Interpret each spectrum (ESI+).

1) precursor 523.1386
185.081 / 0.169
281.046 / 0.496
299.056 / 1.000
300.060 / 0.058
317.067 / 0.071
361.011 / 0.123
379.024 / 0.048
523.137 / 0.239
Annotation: Unknown. It comes off at 2.0 min.

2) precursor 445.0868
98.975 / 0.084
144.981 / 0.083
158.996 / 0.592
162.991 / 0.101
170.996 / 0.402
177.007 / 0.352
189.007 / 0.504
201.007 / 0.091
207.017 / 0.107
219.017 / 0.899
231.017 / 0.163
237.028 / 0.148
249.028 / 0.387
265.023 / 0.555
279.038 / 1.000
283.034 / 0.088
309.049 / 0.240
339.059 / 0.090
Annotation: Losses from the precursor: C6H12O6 to 265.023. It comes off at 0.3 min.

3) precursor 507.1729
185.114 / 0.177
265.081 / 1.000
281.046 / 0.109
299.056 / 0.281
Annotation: [2M+Na]+ of C8H19O6P; best candidate, uncertain: 2-(2-butoxyethoxy)ethyl dihydrogen phosphate, CCCCOCCOCCOP(=O)(O)O. Class: Organic phosphoric acids and derivatives. This ion alone may not settle the call. Estimated probability 0.62. It comes off at 2.0 min.
Peak assignments: 185.114 = C8H18NaO3+; 265.081 = C8H19NaO6P+

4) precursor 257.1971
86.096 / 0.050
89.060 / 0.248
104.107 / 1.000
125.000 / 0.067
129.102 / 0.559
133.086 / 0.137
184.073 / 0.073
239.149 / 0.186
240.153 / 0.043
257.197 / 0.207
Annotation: The ion at 129.102 would be the monomer if this is a proton-bound dimer. Small ions: 129.102 C6H13N2O+, 104.107 C5H14NO+, 86.096 C5H12N+. Commonly read as 104.107 (choline), though other structures fit. It comes off at 0.3 min.

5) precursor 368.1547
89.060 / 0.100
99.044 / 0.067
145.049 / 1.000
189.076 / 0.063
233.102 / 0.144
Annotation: [M+NH4]+ of C14H22O10; best candidate, uncertain: O=C(O)CCC(=O)OCCOCCOCCOC(=O)CCC(=O)O. Class: Carboxylic acids and derivatives. Estimated probability 0.50. It comes off at 2.9 min.
Possible structures for C14H22O10 [M+NH4]+ (probability): O=C(O)CCC(=O)OCCOCCOCCOC(=O)CCC(=O)O, p=0.50; something else, p=0.50
Peak assignments: 89.060 = C4H9O2+; 99.044 = C5H7O2+; 145.049 = C6H9O4+; 189.076 = C8H13O5+; 233.102 = C10H17O6+

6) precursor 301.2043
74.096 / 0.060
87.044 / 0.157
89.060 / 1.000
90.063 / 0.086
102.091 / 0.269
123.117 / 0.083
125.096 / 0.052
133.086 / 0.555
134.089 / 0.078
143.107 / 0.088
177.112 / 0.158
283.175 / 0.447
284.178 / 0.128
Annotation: Tentative composition C12H30NO7+. What was isolated is the M+1 isotope of that ion. Estimated probability 0.69. It comes off at 0.7 min.

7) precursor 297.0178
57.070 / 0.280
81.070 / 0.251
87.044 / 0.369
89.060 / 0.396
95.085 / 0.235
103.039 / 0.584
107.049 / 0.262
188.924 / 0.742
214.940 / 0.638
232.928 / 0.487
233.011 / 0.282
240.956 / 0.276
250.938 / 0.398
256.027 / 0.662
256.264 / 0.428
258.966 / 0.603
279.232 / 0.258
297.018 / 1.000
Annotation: Losses from the precursor: C4H8 to 240.956. Small ions: 107.049 C7H7O+, 95.085 C7H11+, 89.060 C4H9O2+, 87.044 C4H7O2+, 81.070 C6H9+, 57.070 C4H9+. Commonly read as 89.060 (polyethylene glycol unit), though other structures fit. It comes off at 1.9 min.

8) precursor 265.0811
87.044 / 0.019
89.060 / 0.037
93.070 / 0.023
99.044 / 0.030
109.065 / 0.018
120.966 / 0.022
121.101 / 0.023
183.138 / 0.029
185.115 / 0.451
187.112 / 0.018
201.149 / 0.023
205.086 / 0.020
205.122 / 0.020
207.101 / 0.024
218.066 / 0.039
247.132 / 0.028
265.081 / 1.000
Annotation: [M+Na]+ of C8H19O6P; best candidate, uncertain: 2-(2-butoxyethoxy)ethyl dihydrogen phosphate, CCCCOCCOCCOP(=O)(O)O. This ion alone may not settle the call. Estimated probability 0.68. It comes off at 2.3 min.
Peak assignments: 87.044 = C4H7O2+; 89.060 = C4H9O2+; 93.070 = C7H9+; 99.044 = C5H7O2+; 109.065 = C7H9O+; 185.115 = C8H18NaO3+ loss of HPO3; 265.081 = C8H19NaO6P+ (precursor)

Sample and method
Source given for the study: built environment
Instrument: Q Exactive
Preparation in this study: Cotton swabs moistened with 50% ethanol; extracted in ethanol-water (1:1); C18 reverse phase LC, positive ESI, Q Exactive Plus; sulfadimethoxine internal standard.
Method: C18 positive ESI Q Exactive Plus
Surface location: floor_addIfOfficeOrLab
Material: vinyl surface swab
Setting: office building
Extract: 50% ethanol
Data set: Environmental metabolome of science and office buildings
